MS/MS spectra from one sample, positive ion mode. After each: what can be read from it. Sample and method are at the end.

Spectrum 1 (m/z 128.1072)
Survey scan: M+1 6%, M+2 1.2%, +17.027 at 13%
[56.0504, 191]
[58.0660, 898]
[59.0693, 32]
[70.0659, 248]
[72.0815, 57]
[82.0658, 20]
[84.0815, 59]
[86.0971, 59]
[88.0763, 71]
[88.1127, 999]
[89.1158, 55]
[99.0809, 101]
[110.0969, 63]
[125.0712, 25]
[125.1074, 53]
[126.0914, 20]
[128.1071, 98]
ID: Main product ions: 110.0969 C7H12N+, 99.0809 C6H11O+, 88.0763 C4H10NO+, 70.0659 C4H8N+, 58.0660 C3H8N+, 56.0504 C3H6N+. C7H14NO+; most likely C7H13NO as [M+H]+. No structure assigned. RT 14.2 min. Collision energy 30.

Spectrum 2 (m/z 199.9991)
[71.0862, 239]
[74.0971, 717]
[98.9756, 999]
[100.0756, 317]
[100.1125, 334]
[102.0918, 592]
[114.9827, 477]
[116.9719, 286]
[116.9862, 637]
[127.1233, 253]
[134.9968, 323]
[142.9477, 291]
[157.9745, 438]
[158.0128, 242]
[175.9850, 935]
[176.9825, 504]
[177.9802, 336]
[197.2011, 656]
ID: Reads as inorganic or metal-containing ion. This scan alone may not settle the call. The spectrum may be mixed. RT 14.2 min. Collision energy 30.

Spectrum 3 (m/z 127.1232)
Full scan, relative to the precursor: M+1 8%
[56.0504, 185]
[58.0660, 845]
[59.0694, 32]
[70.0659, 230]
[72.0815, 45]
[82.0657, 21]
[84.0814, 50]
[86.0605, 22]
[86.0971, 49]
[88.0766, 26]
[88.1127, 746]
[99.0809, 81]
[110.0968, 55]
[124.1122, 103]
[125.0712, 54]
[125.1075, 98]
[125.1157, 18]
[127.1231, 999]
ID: Peaks explained: 88.1127 C5H14N+, 58.0660 C3H8N+. C7H15N2+; most likely C7H14N2 as [M+H]+. No structure assigned. RT 14.2 min. Collision energy 30.

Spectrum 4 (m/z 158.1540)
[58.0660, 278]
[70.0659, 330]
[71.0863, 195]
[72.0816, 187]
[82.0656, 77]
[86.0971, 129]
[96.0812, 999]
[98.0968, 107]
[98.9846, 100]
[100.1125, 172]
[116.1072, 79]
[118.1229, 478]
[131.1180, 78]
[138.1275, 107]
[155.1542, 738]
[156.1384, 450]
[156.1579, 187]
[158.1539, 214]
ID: C9H20NO+; most likely C9H19NO as [M+H]+. No structure assigned. The spectrum may be mixed. RT 14.2 min. Collision energy 30.

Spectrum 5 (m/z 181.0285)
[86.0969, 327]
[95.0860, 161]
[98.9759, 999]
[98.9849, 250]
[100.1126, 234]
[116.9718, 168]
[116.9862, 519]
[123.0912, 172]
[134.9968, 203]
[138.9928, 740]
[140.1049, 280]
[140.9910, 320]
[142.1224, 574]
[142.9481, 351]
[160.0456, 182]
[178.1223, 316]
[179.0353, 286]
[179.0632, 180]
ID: Unassigned. The spectrum may be mixed. RT 14.3 min. Collision energy 30.

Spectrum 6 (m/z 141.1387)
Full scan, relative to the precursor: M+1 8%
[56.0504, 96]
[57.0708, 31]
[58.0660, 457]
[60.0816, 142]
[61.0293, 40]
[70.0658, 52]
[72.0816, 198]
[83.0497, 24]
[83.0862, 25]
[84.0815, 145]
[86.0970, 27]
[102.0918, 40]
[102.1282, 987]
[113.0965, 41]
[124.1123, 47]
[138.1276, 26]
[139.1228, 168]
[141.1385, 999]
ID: Main product ions: 102.1282 C6H16N+, 84.0815 C5H10N+, 72.0816 C4H10N+, 60.0816 C3H10N+, 58.0660 C3H8N+, 56.0504 C3H6N+. C8H17N2+; most likely C8H16N2 as [M+H]+. No structure assigned. RT 14.3 min. Collision energy 30.

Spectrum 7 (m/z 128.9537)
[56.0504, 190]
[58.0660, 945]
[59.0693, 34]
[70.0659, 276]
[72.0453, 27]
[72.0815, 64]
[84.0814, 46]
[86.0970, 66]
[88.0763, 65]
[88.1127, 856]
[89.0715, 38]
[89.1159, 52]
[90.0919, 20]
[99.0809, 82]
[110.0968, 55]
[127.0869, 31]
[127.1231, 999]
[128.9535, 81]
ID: Unassigned. RT 14.3 min. Collision energy 30.

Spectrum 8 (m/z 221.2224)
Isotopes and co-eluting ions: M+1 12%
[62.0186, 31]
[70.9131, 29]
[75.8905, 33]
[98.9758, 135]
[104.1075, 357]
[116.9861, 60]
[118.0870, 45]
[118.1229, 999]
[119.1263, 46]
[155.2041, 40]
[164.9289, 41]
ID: Small ions: 118.1229 C6H16NO+, 104.1075 C5H14NO+. Possible markers: 104.1075 (choline). RT 14.2 min. Collision energy 30.

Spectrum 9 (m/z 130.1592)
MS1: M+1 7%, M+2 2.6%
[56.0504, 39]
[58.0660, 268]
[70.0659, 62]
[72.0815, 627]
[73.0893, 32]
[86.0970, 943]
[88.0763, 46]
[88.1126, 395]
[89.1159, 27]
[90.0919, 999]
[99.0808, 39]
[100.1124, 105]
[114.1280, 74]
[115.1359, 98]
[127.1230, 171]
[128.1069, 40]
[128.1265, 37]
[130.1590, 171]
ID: Peaks explained: 88.1126 C5H14N+, 86.0970 C5H12N+, 72.0815 C4H10N+. Composition C8H20N+; not identified further. Class: Organonitrogen compounds. RT 14.3 min. Collision energy 30.
Ranked candidates for C8H20N [M]+: diethyl-methyl-propylazanium, CCC[N+](C)(CC)CC, p=6% | Tetraethylammonium, CC[N+](CC)(CC)CC, p=4% | not listed, p=90%

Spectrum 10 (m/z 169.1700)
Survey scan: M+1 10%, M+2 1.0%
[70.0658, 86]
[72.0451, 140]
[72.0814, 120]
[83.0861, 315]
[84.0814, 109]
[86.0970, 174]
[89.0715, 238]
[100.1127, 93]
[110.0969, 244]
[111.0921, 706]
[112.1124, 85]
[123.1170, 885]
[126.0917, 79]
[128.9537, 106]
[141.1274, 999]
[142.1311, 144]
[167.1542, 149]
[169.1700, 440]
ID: Main product ions: 123.1170 C9H15+, 111.0921 C6H11N2+, 110.0969 C7H12N+, 83.0861 C6H11+. Ion formula probably C10H21N2+. RT 14.2 min. Collision energy 30.

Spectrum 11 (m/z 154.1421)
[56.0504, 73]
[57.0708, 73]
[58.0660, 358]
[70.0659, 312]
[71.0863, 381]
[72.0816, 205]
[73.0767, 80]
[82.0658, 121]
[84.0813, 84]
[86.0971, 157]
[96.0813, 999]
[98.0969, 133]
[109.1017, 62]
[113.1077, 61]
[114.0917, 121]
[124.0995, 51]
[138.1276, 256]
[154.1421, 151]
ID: Ion formula probably C9H17N2+. The selected precursor is its M+1 isotope peak. The spectrum may be mixed. RT 14.2 min. Collision energy 30.

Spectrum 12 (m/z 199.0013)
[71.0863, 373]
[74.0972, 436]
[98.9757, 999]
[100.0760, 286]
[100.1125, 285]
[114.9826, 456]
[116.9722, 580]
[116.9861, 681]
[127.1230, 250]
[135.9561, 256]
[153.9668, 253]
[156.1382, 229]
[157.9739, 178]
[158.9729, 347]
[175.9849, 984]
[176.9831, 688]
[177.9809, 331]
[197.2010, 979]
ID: No annotation. The spectrum may be mixed. RT 14.3 min. Collision energy 30.

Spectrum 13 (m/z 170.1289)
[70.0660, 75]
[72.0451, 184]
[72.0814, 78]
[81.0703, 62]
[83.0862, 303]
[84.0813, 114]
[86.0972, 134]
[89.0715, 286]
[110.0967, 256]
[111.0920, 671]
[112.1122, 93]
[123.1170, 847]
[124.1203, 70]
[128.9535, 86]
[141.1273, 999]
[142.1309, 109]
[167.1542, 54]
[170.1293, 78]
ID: Fragments: 111.0920 C6H11N2+, 110.0967 C7H12N+, 89.0715 C3H9N2O+, 83.0862 C6H11+. Ion formula probably C8H16N3O+. The spectrum may be mixed. RT 14.3 min. Collision energy 30.

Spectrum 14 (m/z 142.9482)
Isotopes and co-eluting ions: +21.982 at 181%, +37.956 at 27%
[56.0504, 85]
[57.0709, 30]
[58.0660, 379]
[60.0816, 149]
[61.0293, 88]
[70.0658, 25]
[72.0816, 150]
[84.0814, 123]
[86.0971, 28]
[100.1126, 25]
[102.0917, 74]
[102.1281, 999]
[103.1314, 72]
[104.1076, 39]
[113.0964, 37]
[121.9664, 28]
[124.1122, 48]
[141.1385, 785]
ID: Unknown. RT 14.3 min. Collision energy 30.

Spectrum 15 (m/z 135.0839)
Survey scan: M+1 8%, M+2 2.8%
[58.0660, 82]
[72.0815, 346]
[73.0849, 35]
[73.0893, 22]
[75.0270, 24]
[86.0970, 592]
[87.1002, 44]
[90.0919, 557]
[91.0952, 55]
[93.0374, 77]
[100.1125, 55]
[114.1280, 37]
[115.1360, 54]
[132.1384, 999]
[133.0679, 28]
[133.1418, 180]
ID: Unassigned. RT 14.2 min. Collision energy 30.

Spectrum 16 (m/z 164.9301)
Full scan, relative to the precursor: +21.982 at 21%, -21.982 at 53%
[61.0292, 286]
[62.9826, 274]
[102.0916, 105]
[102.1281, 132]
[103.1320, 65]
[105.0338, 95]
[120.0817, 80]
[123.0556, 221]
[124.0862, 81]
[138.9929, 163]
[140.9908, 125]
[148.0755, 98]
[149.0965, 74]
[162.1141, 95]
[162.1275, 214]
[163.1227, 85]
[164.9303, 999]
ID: Unassigned. RT 14.2 min. Collision energy 30.

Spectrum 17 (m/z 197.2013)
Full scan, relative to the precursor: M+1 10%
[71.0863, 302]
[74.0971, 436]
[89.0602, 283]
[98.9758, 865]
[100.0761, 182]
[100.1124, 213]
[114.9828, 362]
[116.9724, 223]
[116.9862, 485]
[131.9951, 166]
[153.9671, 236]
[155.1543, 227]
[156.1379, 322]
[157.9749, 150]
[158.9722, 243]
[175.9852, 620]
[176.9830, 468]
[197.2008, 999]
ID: Ion formula probably C12H25N2+. The call may need more than this one scan. Much of the strong signal is not assigned to this ion. RT 14.3 min. Collision energy 30.

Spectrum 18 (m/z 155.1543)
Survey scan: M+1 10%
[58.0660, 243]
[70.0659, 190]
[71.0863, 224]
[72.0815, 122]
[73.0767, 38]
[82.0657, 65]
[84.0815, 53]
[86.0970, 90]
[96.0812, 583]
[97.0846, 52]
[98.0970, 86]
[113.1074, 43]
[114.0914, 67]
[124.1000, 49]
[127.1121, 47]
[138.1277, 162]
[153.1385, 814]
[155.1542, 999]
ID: Main product ions: 96.0812 C6H10N+, 71.0863 C5H11+, 58.0660 C3H8N+. Composition C9H19N2+; not identified further. RT 14.2 min. Collision energy 30.

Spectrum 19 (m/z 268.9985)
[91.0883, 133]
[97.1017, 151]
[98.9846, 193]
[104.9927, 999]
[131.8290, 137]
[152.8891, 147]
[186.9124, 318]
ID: Probably not a sample metabolite as such: salt cluster ion, C6H9O6Na4+. This scan alone may not settle the call. The spectrum may be mixed. RT 14.2 min. Collision energy 30.

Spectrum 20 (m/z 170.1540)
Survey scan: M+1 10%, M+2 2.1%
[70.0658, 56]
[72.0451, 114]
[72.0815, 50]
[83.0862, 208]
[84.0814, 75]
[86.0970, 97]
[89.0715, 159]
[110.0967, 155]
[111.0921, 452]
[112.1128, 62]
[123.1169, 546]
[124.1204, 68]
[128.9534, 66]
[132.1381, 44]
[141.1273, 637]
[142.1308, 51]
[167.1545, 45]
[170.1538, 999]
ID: Peaks explained: 141.1273 C9H17O+, 123.1169 C9H15+, 110.0967 C7H12N+, 86.0970 C5H12N+, 83.0862 C6H11+, 72.0451 C3H6NO+. C10H20NO+; most likely C10H19NO as [M+H]+. No structure assigned. RT 14.2 min. Collision energy 30.

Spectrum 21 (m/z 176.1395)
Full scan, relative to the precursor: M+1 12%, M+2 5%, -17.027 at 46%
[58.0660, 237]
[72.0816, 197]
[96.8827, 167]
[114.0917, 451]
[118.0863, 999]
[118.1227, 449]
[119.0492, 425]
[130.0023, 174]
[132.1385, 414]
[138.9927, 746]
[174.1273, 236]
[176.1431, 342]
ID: Small ions: 118.1227 C6H16NO+, 118.0863 C5H12NO2+, 114.0917 C6H12NO+. RT 14.2 min. Collision energy 30.

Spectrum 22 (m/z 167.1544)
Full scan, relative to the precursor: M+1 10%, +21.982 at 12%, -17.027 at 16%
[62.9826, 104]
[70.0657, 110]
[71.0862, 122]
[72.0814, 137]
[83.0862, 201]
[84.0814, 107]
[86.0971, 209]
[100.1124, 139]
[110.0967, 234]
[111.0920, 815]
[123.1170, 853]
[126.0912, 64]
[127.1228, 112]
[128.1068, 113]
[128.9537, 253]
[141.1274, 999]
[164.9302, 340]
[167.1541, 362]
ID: Composition C10H19N2+; not identified further. This scan alone may not settle the call. RT 14.2 min. Collision energy 30.

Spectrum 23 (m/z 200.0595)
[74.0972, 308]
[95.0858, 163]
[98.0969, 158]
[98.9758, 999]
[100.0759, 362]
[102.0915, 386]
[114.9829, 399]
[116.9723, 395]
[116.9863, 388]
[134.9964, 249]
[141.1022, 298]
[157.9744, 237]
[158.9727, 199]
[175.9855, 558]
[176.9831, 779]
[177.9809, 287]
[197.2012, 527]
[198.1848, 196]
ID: Small ions: 102.0915 C5H12NO+, 95.0858 C7H11+, 74.0972 C4H12N+. The spectrum may be mixed. RT 14.2 min. Collision energy 30.

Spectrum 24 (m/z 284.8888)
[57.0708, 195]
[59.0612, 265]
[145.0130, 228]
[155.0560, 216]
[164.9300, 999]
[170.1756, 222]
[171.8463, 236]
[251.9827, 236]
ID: Reads as inorganic or metal-containing ion. This scan alone may not settle the call. The spectrum may be mixed. RT 14.3 min. Collision energy 30.

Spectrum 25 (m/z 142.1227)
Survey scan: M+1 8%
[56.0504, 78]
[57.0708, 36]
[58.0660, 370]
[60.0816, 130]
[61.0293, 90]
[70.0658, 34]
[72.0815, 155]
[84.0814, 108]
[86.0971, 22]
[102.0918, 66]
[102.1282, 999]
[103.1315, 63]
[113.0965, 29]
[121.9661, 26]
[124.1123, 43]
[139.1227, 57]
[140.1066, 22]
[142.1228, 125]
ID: Peaks explained: 72.0815 C4H10N+, 58.0660 C3H8N+. C8H16NO+; most likely C8H15NO as [M+H]+. No structure assigned. RT 14.2 min. Collision energy 30.

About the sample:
Source: Homo sapiens
Mass spectrometer: Thermo Q Exactive Orbitrap
Study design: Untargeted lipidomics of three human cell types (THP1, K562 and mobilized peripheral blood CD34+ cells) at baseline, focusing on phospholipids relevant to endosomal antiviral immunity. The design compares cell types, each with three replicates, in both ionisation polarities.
Strain: K562
Material: cultured cells
Genotype: IFITM3 overexpression
Sample: chromatography: Reversed phase; ACQUITY UPLC HSS T3 (150 x 2.1mm,1.8um); group: K562 Oe-IFITM3
Title: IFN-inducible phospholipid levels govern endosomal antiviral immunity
